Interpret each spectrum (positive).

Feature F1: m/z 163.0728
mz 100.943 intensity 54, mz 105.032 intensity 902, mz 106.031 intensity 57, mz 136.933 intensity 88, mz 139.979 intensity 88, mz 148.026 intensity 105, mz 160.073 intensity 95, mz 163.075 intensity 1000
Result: No formula scored well. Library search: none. Elutes at 1.4 min.

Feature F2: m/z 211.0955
mz 105.032 intensity 316, mz 114.083 intensity 37, mz 149.059 intensity 1000 "C9H9O2+ (piece *CCOC(=O)c1ccccc1)", mz 149.131 intensity 43, mz 150.053 intensity 45, mz 169.008 intensity 35, mz 186.940 intensity 53, mz 194.988 intensity 45, mz 198.010 intensity 39, mz 205.010 intensity 74
Result: Likely 2-(2-Hydroxyethoxy)ethyl benzoate, O=C(OCCOCCO)c1ccccc1 (C11H14O4, [M+H]+). Class: Benzene and substituted derivatives. This scan alone may not settle the call. (p = 0.77). Elutes at 1.5 min.
Chance of each structure for C11H14O4 [M+H]+: 2-(2-Hydroxyethoxy)ethyl benzoate, O=C(OCCOCCO)c1ccccc1 (0.77) | not listed (0.23)

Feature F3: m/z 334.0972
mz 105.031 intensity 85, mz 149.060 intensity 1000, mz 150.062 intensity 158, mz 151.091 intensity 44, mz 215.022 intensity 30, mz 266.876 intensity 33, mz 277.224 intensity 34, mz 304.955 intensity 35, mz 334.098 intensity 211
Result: No formula scored well. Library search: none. Elutes at 1.6 min.

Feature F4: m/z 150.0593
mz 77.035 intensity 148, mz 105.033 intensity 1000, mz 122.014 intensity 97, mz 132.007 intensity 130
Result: Best ion formula, uncertain: C5H12NO2S+. Elutes at 1.7 min.

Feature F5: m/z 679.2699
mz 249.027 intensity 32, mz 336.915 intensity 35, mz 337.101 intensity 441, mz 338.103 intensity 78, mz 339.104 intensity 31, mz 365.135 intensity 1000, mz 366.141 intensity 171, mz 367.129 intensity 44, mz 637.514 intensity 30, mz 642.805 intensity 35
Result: Formula candidates: C32H43N2O14+ (score 0.08, explains 71%). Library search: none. Elutes at 1.8 min.

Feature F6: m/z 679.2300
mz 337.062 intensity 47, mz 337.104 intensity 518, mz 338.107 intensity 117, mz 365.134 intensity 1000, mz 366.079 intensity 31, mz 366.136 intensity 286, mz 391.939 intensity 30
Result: Formula candidates: C26H39N4O17+ (score 0.15, explains 68%). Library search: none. Elutes at 1.9 min.

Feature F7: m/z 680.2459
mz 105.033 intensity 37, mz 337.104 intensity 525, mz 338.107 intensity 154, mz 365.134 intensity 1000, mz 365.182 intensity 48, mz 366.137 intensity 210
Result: Best ion formula, uncertain: C35H35N8O5S+. What was isolated is the M+1 isotope of that ion. (p = 0.53). Elutes at 1.9 min.

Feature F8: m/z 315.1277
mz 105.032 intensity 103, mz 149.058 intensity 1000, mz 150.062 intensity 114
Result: Formula candidates: C16H19N4OS+ (score 0.26, explains 72%). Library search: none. Elutes at 2.0 min.

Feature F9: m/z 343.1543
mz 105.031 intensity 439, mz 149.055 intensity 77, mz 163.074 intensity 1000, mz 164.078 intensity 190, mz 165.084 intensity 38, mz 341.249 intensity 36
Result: Composition C20H23O5+; not identified further. This scan alone may not settle the call. Elutes at 2.0 min.

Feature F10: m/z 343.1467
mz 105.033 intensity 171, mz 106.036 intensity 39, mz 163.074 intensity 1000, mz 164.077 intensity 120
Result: Formula candidates: C19H23N2O2S+ (score 0.23, explains 45%). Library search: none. Elutes at 2.2 min.

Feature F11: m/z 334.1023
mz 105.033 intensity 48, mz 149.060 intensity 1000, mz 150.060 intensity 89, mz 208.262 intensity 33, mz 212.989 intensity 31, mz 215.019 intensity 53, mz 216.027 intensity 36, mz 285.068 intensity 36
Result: Formula candidates: C16H17FN3O2S+ (score 0.23, explains 56%). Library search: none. Elutes at 2.5 min.

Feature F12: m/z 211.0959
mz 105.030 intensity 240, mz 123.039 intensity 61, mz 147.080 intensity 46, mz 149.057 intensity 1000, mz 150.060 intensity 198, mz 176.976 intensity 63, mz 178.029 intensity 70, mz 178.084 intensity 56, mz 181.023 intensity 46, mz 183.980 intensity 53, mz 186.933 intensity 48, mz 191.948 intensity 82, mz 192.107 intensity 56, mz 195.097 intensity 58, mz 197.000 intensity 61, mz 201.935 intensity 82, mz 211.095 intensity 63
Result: Composition C11H15O4+; not identified further. This scan alone may not settle the call. Much of the strong signal is not assigned to this ion. Elutes at 2.7 min.

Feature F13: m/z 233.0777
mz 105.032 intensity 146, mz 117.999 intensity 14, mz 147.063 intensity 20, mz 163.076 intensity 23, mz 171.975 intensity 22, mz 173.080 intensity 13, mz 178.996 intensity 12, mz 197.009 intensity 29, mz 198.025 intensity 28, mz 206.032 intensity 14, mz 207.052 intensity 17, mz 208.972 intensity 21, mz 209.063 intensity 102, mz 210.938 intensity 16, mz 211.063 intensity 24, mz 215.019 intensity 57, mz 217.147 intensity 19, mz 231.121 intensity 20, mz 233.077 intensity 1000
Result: Composition C11H14NaO4+; not identified further. This ion alone may not settle the call. Elutes at 2.9 min.

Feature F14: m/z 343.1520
mz 105.032 intensity 296 "C7H5O+", mz 163.074 intensity 1000 "C10H11O2+", mz 164.074 intensity 113
Result: Best ion formula, uncertain: C20H23O5+. This ion alone may not settle the call. (p = 0.62). Elutes at 3.0 min.

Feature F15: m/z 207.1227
mz 81.069 intensity 53, mz 83.059 intensity 46, mz 84.043 intensity 44, mz 97.987 intensity 44, mz 105.032 intensity 429 "C5H3N3+•", mz 106.036 intensity 51, mz 116.961 intensity 42, mz 118.008 intensity 100, mz 124.088 intensity 44, mz 125.090 intensity 46, mz 125.980 intensity 71, mz 136.085 intensity 60, mz 148.087 intensity 113 "C8H10N3+", mz 160.981 intensity 40, mz 164.933 intensity 80, mz 165.027 intensity 46, mz 165.113 intensity 429 "C8H13N4+", mz 165.171 intensity 38, mz 165.201 intensity 44, mz 166.100 intensity 69, mz 167.113 intensity 75, mz 179.000 intensity 40, mz 181.025 intensity 66, mz 184.969 intensity 102, mz 196.010 intensity 51, mz 198.011 intensity 40, mz 207.124 intensity 1000 "C10H15N4O+ (precursor)"
Result: C10H15N4O+; most likely C10H14N4O as [M+H]+. No structure assigned. This scan alone may not settle the call. (p = 0.80). Elutes at 3.1 min.

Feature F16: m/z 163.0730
mz 85.026 intensity 49 "C2H6NaO2+", mz 95.001 intensity 56, mz 105.032 intensity 593 "C5H6NaO+", mz 106.031 intensity 63, mz 139.980 intensity 58, mz 149.061 intensity 128, mz 163.074 intensity 1000 "C8H12NaO2+ (precursor)"
Result: Best ion formula, uncertain: C8H12NaO2+. This scan alone may not settle the call. (p = 0.73). Elutes at 3.3 min.

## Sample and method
Instrument: maXis
Sample: run type: blank
Project: Danone fermentation study
Tags: fecal, fermentation, fermented foods
